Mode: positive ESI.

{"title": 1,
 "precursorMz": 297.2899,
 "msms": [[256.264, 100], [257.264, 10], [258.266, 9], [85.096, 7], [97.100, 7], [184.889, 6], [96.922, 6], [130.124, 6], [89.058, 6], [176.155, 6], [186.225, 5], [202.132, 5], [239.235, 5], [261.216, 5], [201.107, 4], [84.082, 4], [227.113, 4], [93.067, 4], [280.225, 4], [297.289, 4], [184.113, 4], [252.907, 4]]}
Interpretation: Composition C18H37N2O+; not identified further. A better scan would help confirm this. (p = 0.91). Retention time: 468 s.
Fragment ions: 84.082 C5H10N+; 97.100 C7H13+; 130.124 C7H16NO+; 256.264 C16H34NO+ (loss of C2H3N); 297.289 C18H37N2O+ (precursor)

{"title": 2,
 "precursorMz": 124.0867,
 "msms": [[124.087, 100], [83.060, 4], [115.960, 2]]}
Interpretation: Composition C6H10N3+; not identified further. A better scan would help confirm this. (p = 0.91). Retention time: 471 s.
Fragment ions: 83.060 C4H7N2+ (loss of C2H3N); 124.087 C6H10N3+ (precursor)

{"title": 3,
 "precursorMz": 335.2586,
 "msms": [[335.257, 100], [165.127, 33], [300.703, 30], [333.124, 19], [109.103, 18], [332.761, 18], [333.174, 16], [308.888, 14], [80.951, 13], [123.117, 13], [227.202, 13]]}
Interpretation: Best ion formula, uncertain: C21H35O3+. Retention time: 485 s.

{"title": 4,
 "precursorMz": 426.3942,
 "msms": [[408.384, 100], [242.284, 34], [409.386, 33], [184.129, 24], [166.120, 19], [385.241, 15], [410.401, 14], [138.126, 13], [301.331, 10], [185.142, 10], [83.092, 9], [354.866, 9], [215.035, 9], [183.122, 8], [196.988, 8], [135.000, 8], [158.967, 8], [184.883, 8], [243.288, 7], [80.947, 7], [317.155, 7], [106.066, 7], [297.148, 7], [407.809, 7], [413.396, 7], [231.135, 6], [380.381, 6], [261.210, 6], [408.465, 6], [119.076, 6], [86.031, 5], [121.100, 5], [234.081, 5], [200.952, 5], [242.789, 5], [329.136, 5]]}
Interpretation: Precursor loses H2O to 408.384. By mass alone: 106.066 C7H8N+. No confident formula. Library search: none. Retention time: 466 s.

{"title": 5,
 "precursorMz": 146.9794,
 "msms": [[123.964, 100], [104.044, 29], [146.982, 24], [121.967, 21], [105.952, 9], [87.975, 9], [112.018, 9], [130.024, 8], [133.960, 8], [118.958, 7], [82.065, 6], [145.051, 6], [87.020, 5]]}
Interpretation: Reads as inorganic or metal-containing ion. (p = 0.80). Retention time: 491 s.

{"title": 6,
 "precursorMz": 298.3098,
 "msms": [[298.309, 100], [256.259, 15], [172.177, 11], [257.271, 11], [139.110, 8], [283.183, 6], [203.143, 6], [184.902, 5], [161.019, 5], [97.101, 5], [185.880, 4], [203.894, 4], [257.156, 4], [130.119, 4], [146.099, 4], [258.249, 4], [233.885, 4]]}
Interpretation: Best ion formula, uncertain: C19H40NO+. Retention time: 469 s.

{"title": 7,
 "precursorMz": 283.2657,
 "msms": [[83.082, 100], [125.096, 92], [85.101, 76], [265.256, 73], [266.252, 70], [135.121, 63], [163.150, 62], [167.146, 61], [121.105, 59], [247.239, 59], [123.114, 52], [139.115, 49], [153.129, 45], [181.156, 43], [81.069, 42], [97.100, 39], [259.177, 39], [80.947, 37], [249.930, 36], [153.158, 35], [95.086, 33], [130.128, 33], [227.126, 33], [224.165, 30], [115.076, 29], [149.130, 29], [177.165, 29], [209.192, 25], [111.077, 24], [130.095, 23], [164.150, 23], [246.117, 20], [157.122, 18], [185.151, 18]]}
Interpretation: Composition C18H35O2+; not identified further. A better scan would help confirm this. Much of the strong signal is not assigned to this ion. Retention time: 455 s.

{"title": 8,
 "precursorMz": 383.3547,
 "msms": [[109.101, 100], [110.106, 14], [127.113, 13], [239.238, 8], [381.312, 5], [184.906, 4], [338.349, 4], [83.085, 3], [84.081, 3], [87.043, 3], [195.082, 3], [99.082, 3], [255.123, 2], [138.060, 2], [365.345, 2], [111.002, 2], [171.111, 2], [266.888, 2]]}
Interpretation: C24H47O3+; most likely C24H46O3 as [M+H]+. No structure assigned. (p = 0.88). Retention time: 461 s.
Fragment ions: 109.101 C8H13+; 127.113 C8H15O+; 239.238 C16H31O+

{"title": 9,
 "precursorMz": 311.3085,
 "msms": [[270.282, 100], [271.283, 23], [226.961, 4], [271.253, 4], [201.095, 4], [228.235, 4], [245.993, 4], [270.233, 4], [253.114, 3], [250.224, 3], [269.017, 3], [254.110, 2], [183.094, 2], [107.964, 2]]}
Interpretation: Best ion formula, uncertain: C19H39N2O+. A better scan would help confirm this. (p = 0.63). Retention time: 451 s.
Fragment ions: 270.282 C17H36NO+ (loss of C2H3N)

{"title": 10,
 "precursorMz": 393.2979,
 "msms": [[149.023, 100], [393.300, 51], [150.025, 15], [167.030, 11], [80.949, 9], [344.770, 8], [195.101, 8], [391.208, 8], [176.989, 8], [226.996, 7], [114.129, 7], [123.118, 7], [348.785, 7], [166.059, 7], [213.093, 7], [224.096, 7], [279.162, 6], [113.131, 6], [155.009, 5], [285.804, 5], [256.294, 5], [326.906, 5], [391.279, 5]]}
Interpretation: Best ion formula, uncertain: C24H41O4+. A better scan would help confirm this. (p = 0.85). Retention time: 492 s.
Fragment ions: 123.118 C9H15+; 149.023 C8H5O3+; 195.101 C11H15O3+; 393.300 C24H41O4+ (precursor)

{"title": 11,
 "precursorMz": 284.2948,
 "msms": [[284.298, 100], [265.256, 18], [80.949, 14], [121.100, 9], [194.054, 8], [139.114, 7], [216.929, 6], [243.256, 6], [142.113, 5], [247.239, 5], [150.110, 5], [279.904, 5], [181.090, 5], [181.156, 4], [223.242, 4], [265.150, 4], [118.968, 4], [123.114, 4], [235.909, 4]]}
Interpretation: Best ion formula, uncertain: C18H38NO+. Retention time: 453 s.

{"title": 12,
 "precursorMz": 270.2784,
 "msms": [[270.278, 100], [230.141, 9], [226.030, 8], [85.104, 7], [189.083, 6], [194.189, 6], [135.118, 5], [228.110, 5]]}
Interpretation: Best ion formula, uncertain: C17H36NO+. A better scan would help confirm this. Retention time: 485 s.

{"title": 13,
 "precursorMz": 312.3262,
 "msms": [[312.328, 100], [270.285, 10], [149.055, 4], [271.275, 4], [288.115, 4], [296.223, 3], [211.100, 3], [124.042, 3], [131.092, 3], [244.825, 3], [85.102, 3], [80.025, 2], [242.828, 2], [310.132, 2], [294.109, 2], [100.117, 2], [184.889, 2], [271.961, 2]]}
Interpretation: Best ion formula, uncertain: C20H42NO+. A better scan would help confirm this. Retention time: 477 s.

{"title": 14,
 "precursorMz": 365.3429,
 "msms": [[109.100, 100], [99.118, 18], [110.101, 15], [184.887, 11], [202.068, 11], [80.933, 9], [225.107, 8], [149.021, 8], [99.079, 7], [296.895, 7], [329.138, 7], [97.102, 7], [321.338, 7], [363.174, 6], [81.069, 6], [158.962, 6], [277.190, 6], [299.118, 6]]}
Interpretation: Best ion formula, uncertain: C24H45O2+. Another ion of the same compound would help confirm this. (p = 0.75). Retention time: 461 s.
Fragment ions: 81.069 C6H9+; 97.102 C7H13+; 99.118 C7H15+; 109.100 C8H13+

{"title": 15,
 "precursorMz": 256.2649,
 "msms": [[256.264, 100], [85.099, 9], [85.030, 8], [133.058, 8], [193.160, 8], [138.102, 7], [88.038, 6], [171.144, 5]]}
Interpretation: Best ion formula, uncertain: C16H34NO+. A better scan would help confirm this. Retention time: 461 s.

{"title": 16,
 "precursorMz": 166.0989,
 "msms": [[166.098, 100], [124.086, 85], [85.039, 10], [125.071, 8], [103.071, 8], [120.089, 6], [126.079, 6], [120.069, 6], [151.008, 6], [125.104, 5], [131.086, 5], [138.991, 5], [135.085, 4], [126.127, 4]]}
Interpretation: By mass alone: 85.039 C3H5N2O+. Formula candidates: C8H12N3O+ (score 0.10, explains 52%). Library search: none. Retention time: 479 s.

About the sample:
Source: Homo sapiens
Acquired on: impact
Sample metadata: method: C18 reverse phase, ESI positive, Maxis Impact HD; time: day 6; material: feces; clinical group: healthy; extract: ethanol-water (9:1)
Dataset: Malawi Legume Study
Tags: Stool, metabolomics
Accession: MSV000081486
